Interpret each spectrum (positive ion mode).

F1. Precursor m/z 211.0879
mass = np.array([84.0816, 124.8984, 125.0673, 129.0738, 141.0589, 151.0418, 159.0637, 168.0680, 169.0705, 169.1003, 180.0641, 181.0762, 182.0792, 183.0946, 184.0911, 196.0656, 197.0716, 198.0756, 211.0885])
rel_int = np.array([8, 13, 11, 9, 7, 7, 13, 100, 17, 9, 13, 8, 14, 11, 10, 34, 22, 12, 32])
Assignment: Composition C13H11N2O+; not identified further. A better scan would help confirm this. tR 150 s.

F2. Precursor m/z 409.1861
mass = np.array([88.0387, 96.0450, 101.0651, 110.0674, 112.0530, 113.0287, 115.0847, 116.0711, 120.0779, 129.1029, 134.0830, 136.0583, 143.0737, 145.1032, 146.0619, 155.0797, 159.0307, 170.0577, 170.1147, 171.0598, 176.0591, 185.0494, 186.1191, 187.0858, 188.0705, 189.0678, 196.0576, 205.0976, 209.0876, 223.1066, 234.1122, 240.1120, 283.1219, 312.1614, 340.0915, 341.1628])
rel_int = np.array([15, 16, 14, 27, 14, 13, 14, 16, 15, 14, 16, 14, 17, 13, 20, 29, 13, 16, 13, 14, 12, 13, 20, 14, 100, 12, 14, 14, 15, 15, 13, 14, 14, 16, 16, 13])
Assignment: By mass alone: 129.1029 C6H13N2O+, 116.0711 C5H10NO2+, 96.0450 C5H6NO+, 88.0387 C3H6NO2+. No confident formula. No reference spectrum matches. tR 156 s.

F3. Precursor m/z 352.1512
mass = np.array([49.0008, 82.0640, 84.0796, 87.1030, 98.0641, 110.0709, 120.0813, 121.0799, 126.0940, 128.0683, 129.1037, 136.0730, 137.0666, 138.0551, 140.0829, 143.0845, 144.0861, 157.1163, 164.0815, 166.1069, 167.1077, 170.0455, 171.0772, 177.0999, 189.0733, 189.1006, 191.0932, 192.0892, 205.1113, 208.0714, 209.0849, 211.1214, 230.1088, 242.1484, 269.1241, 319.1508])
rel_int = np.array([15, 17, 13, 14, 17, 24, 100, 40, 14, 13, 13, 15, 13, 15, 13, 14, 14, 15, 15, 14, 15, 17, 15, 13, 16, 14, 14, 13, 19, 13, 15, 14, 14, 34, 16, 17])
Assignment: By mass alone: 167.1077 C10H15O2+, 120.0813 C8H10N+, 84.0796 C5H10N+. Possible markers: 120.0813 (phenylalanine immonium). No confident formula. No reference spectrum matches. tR 162 s.

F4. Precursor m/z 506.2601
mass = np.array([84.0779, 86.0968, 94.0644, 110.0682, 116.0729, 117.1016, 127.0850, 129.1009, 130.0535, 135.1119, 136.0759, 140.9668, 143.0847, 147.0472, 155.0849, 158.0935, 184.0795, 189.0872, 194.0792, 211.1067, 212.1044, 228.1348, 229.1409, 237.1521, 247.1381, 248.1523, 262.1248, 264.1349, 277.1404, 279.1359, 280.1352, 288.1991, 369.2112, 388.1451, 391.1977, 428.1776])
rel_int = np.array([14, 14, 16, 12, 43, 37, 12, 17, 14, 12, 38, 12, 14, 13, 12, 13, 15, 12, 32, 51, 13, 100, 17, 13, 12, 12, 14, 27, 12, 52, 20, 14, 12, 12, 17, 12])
assignment = ["", "C5H12N+", "C6H8N+", "", "", "C5H13N2O+", "", "", "C8H6N2+•", "C5H15N2O2+", "C8H10NO+", "", "C11H11+", "", "C12H11+", "", "", "C7H13N2O4+", "", "C10H15N2O3+", "", "C10H18N3O3+", "", "C17H19N+•", "C9H19N4O4+", "C14H20N2O2+•", "", "C13H18N3O3+", "C11H21N2O6+", "", "", "", "C17H29N4O5+", "", "C19H27N4O5+", "C22H26N3O6+"]
Assignment: Best ion formula, uncertain: C24H36N5O7+. A better scan would help confirm this. (p = 0.76). tR 186 s.

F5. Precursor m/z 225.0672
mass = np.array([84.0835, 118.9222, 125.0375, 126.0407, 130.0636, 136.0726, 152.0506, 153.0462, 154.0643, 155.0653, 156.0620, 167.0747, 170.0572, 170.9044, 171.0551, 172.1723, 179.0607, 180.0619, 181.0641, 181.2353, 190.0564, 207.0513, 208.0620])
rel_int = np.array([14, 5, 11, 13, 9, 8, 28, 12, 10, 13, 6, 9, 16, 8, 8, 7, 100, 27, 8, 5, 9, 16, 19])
assignment = ["", "", "", "", "", "", "", "", "C11H8N+", "", "", "", "", "", "C10H7N2O+", "", "C12H7N2+", "", "", "", "", "", "C13H8N2O+•"]
Assignment: [M+H]+ of C13H8N2O2; best candidate, uncertain: phenazine-1-carboxylic acid, O=C(O)c1cccc2nc3ccccc3nc12. (p = 0.61). tR 202 s.
Candidates for C13H8N2O2 [M+H]+, with the chance of each: phenazine-1-carboxylic acid, O=C(O)c1cccc2nc3ccccc3nc12 0.61 | other 0.39

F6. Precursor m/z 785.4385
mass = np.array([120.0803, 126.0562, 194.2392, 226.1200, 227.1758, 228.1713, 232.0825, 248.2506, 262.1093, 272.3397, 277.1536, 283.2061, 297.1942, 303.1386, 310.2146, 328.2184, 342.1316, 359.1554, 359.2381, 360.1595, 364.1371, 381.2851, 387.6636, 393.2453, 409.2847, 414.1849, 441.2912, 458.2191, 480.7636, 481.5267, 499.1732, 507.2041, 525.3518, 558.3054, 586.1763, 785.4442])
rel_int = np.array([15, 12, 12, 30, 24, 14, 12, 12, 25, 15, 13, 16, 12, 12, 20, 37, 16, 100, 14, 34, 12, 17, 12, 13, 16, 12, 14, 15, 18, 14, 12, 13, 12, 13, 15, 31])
assignment = ["C8H10N+", "", "", "", "C12H23N2O2+", "C11H22N3O2+", "", "", "", "", "", "C20H27O+", "", "", "", "C11H30N5O6+", "", "", "", "", "", "", "", "", "", "", "", "", "", "", "C14H27N8O12+", "", "", "", "", "C35H61N8O12+ precursor"]
Assignment: Likely formula C35H60N8O12 ([M+H]+, ion C35H61N8O12+). A better scan would help confirm this. (p = 0.87). tR 208 s.

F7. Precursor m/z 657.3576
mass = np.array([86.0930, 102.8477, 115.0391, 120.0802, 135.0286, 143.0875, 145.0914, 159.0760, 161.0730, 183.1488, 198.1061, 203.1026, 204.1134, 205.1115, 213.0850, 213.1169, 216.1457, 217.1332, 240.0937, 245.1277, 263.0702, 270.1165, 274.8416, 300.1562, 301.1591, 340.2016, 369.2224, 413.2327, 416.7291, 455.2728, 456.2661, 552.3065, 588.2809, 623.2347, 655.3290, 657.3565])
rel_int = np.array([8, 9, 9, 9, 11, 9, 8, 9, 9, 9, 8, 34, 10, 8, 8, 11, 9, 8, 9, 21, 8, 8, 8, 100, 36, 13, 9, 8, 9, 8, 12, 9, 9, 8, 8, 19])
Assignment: By mass alone: 120.0802 C8H10N+, 115.0391 C5H7O3+. No confident formula. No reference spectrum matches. tR 216 s.

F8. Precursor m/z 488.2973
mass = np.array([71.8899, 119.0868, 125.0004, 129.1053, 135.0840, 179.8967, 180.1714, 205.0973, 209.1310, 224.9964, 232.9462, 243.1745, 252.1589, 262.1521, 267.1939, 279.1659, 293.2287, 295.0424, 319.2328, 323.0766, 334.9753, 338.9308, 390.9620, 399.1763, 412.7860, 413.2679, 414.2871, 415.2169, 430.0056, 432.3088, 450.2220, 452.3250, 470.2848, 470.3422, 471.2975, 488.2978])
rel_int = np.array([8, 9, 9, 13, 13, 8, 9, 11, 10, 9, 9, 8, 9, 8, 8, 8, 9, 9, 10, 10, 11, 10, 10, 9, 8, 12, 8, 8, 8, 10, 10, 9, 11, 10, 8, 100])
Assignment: Best ion formula, uncertain: C26H43NNaO6+. A better scan would help confirm this. tR 298 s.

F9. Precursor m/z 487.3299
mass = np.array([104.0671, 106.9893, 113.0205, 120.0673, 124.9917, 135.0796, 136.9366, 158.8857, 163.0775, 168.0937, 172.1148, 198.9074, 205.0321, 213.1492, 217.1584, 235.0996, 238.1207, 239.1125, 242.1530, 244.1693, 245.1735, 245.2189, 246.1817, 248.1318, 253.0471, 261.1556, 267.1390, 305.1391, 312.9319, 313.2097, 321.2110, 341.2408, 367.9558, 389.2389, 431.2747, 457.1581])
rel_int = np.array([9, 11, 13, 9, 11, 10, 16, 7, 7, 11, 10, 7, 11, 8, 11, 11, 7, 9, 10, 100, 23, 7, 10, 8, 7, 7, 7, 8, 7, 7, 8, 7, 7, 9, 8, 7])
assignment = ["", "", "", "", "", "C9H11O+", "", "", "", "C13H12+•", "", "", "", "", "C15H21O+", "C16H13NO+•", "C16H16NO+", "", "C16H20NO+", "C16H22NO+", "", "", "", "", "", "", "C18H19O2+", "", "", "", "", "", "", "", "", ""]
Assignment: Best ion formula, uncertain: C32H43N2O2+. A better scan would help confirm this. (p = 0.68). tR 327 s.

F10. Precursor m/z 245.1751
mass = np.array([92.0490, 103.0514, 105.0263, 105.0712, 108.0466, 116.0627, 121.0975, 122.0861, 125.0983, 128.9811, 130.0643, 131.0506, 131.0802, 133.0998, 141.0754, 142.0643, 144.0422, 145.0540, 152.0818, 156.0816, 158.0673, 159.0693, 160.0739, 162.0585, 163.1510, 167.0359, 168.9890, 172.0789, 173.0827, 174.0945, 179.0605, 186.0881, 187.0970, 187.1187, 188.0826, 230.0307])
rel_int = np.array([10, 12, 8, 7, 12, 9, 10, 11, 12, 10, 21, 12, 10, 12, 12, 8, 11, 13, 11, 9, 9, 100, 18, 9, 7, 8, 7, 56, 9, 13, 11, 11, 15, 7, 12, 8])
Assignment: By mass alone: 156.0816 C11H10N+, 92.0490 C6H6N+. No confident formula. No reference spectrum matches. tR 334 s.

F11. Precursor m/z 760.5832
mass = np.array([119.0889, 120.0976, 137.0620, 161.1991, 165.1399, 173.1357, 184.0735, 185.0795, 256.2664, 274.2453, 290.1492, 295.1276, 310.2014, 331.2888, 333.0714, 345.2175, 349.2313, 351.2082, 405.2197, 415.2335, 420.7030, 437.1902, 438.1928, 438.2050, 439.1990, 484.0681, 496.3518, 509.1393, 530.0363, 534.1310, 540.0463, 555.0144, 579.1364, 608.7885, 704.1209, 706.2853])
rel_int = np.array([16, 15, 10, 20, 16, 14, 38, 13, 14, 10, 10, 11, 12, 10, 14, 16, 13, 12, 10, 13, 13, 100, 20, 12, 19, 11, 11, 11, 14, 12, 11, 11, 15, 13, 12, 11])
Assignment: Best ion formula, uncertain: C42H83NO8P+. Some main peaks are unassigned, so the spectrum may be mixed. tR 356 s.

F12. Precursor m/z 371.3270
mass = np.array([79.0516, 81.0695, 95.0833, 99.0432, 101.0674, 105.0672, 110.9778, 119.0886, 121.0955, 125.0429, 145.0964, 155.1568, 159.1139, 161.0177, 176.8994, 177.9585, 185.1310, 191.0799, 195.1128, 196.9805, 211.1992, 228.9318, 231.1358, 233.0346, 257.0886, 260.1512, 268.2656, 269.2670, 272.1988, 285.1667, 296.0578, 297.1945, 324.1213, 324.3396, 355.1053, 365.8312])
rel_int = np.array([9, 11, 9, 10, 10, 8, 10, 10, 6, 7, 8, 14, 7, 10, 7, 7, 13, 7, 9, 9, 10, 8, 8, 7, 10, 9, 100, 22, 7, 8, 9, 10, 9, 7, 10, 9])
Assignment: Best ion formula, uncertain: C21H43N2O3+. tR 369 s.

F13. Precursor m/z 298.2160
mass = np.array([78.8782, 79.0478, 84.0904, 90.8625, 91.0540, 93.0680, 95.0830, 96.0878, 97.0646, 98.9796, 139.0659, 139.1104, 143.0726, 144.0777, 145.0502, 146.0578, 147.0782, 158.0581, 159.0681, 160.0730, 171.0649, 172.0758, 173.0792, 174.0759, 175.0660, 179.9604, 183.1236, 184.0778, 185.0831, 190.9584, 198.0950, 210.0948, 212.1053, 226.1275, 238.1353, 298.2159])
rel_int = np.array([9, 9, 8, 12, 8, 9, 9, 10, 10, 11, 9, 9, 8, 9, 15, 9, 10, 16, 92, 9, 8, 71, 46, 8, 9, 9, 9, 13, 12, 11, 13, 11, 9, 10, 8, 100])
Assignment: Likely formula C20H27NO ([M+H]+, ion C20H28NO+). tR 380 s.

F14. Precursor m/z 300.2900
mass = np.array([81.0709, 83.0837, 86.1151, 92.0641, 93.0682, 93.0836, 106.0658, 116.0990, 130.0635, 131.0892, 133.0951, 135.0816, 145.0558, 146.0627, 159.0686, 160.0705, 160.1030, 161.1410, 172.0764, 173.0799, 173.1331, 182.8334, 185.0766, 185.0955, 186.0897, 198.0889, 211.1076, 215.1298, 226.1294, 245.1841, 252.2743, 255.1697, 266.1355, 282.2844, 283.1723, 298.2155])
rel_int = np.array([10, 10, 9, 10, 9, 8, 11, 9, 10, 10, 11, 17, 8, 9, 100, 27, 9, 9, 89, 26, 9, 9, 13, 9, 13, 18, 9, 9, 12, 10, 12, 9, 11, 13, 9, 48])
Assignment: Best ion formula, uncertain: C18H38NO2+. Some main peaks are unassigned, so the spectrum may be mixed. tR 383 s.

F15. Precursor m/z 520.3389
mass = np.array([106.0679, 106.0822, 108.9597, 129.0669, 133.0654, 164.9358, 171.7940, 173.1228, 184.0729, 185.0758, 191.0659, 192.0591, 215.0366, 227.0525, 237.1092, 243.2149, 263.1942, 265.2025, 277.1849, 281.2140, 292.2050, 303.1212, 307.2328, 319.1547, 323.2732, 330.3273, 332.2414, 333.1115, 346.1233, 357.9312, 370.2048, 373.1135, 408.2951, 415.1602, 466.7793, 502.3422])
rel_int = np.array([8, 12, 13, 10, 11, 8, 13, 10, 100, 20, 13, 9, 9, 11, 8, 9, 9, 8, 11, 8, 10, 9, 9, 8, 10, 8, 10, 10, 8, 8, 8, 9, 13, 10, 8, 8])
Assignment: Best ion formula, uncertain: C26H51NO7P+. tR 385 s.

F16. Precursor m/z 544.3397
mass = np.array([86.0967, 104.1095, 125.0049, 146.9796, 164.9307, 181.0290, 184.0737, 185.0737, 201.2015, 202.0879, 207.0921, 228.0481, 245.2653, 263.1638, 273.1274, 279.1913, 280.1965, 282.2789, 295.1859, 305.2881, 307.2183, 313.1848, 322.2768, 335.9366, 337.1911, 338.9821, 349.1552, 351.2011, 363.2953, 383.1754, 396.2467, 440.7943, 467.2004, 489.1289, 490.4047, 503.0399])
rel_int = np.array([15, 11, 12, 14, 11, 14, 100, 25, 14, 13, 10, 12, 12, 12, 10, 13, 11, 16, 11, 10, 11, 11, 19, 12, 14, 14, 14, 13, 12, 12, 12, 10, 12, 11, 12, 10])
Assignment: Composition C28H51NO7P+; not identified further. tR 392 s.

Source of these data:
Source: Pseudomonas aeruginosa
MS platform: maXis
Strain: PACF08
Treatment: no bicarbonate (control)
Data set: Bicarbonate and Pseudomonas 3D
